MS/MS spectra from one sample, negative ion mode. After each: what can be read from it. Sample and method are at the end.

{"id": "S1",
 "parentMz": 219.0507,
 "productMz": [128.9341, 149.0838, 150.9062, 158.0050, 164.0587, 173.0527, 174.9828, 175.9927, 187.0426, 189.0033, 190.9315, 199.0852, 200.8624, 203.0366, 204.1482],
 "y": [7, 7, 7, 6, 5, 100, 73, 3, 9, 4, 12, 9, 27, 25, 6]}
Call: Tentative composition C8H11O7-. A better scan would help confirm this. Some main peaks are unassigned, so the spectrum may be mixed. tR 7.0 min. Energy setting: 35.

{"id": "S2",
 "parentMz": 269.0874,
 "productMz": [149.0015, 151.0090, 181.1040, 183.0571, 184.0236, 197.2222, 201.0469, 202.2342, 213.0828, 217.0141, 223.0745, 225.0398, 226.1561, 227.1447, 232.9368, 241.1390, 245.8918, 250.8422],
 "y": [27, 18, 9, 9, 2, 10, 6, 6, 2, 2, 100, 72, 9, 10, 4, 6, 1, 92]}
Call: Composition C9H17O9-; not identified further. Another ion of the same compound would help confirm this. Some main peaks are unassigned, so the spectrum may be mixed. The spectrum may be mixed. tR 8.4 min. Energy setting: 35.

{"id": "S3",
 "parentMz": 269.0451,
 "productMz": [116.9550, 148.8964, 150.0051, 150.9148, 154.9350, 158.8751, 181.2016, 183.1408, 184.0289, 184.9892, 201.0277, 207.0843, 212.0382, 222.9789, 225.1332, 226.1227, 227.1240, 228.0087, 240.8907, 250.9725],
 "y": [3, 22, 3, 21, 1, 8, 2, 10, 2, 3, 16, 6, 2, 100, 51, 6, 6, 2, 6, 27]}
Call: Composition C15H9O5-; not identified further. A better scan would help confirm this. Some main peaks are unassigned, so the spectrum may be mixed. tR 7.2 min. Energy setting: 35.

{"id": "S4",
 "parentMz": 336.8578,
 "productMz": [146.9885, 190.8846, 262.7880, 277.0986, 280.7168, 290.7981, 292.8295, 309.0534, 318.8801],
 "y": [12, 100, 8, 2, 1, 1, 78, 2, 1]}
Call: Reads as inorganic or metal-containing ion. tR 8.4 min. Energy setting: 35.

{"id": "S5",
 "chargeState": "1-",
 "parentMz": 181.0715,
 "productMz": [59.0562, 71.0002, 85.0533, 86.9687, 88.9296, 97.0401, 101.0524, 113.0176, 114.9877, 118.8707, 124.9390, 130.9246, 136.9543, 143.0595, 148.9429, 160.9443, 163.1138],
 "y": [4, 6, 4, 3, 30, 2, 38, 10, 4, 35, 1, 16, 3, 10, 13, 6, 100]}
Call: Tentative composition C6H13O6-. A better scan would help confirm this. Some main peaks are unassigned, so the spectrum may be mixed. tR 7.6 min. Energy setting: 35.

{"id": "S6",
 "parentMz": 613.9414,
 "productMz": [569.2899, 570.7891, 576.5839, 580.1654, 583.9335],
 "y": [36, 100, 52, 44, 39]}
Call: Reads as inorganic or metal-containing ion. The spectrum may be mixed. tR 7.8 min. Energy setting: 35.

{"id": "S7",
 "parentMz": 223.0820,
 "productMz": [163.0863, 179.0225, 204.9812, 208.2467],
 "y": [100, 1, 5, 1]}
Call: Tentative composition C8H15O7-. A better scan would help confirm this. Some main peaks are unassigned, so the spectrum may be mixed. tR 8.5 min. Energy setting: 35.

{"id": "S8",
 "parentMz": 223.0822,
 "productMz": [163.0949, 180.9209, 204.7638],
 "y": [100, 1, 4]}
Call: Tentative composition C8H15O7-. Another ion of the same compound would help confirm this. Some main peaks are unassigned, so the spectrum may be mixed. tR 7.7 min. Energy setting: 35.

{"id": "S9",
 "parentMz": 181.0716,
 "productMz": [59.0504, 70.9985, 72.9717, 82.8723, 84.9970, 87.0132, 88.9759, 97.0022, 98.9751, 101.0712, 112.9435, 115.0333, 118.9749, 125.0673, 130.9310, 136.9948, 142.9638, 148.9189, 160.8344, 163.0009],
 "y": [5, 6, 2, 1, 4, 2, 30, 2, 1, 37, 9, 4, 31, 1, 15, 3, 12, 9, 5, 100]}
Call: Tentative composition C6H13O6-. A better scan would help confirm this. Some main peaks are unassigned, so the spectrum may be mixed. tR 8.5 min. Energy setting: 35.

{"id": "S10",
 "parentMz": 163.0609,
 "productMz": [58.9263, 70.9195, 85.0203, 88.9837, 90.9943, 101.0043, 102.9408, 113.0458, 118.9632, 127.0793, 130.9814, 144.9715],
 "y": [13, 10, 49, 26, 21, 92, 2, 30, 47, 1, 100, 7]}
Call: Tentative composition C6H11O5-. A better scan would help confirm this. Some main peaks are unassigned, so the spectrum may be mixed. The spectrum may be mixed. tR 7.8 min. Energy setting: 35.

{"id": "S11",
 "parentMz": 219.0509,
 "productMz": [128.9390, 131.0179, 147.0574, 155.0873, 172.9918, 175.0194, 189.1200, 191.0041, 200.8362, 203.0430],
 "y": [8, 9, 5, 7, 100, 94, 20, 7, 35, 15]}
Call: Tentative composition C8H11O7-. Some main peaks are unassigned, so the spectrum may be mixed. tR 7.7 min. Energy setting: 35.

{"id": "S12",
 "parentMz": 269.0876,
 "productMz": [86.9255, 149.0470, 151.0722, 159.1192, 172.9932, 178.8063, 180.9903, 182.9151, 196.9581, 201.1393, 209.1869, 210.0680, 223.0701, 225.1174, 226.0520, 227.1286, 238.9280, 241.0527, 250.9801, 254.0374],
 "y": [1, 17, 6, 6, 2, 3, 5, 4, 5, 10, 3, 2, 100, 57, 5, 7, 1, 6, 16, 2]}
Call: Tentative composition C9H17O9-. Another ion of the same compound would help confirm this. Some main peaks are unassigned, so the spectrum may be mixed. The spectrum may be mixed. tR 7.9 min. Energy setting: 35.

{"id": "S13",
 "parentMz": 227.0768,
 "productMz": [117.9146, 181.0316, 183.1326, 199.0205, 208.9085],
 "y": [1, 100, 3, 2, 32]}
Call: Tentative composition C7H15O8-. A better scan would help confirm this. Some main peaks are unassigned, so the spectrum may be mixed. The spectrum may be mixed. tR 7.0 min. Energy setting: 35.

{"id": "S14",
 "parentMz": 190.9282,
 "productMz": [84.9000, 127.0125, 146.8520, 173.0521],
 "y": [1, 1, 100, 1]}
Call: Reads as inorganic or metal-containing ion. The spectrum may be mixed. tR 8.3 min. Energy setting: 35.

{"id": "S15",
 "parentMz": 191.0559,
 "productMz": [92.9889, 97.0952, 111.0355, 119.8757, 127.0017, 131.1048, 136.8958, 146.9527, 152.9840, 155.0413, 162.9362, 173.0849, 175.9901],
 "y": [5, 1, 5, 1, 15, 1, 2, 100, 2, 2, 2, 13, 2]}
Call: Tentative composition C7H11O6-. Some main peaks are unassigned, so the spectrum may be mixed. The spectrum may be mixed. tR 7.8 min. Energy setting: 35.

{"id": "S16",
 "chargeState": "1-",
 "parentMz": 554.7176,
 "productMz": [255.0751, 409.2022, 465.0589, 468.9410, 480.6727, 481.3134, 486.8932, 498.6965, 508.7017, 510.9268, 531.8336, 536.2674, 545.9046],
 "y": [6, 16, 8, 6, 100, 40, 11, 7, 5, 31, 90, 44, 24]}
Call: Reads as inorganic or metal-containing ion. tR 8.3 min. Energy setting: 35.

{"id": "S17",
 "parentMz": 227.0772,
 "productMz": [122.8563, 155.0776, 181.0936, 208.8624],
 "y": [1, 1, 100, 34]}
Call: Composition C7H15O8-; not identified further. A better scan would help confirm this. Some main peaks are unassigned, so the spectrum may be mixed. tR 8.0 min. Energy setting: 35.

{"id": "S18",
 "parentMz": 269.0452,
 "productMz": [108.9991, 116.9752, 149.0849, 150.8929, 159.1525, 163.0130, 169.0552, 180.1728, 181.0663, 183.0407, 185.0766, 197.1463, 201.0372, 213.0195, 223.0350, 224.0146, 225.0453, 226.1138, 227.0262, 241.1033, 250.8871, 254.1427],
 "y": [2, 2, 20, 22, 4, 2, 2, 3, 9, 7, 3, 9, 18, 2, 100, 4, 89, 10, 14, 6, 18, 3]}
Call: Tentative composition C15H9O5-. A better scan would help confirm this. Some main peaks are unassigned, so the spectrum may be mixed. tR 7.6 min. Energy setting: 35.

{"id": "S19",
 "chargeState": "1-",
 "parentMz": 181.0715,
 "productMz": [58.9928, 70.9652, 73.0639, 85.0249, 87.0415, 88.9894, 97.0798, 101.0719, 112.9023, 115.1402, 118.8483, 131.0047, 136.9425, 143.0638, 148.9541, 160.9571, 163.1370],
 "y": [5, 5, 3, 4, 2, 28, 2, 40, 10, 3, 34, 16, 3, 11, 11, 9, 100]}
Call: Tentative composition C6H13O6-. Some main peaks are unassigned, so the spectrum may be mixed. tR 7.0 min. Energy setting: 35.

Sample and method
Listed for the study as a whole: Petroselinum crispum, blank sample
MS platform: LTQ-FT (Thermo Fisher Scientific)
This injection: treatment: greenhouse grown, 34S labeled; tissue: shoot; cultivar: Paramount
Project: LC-MS analysis of parsley
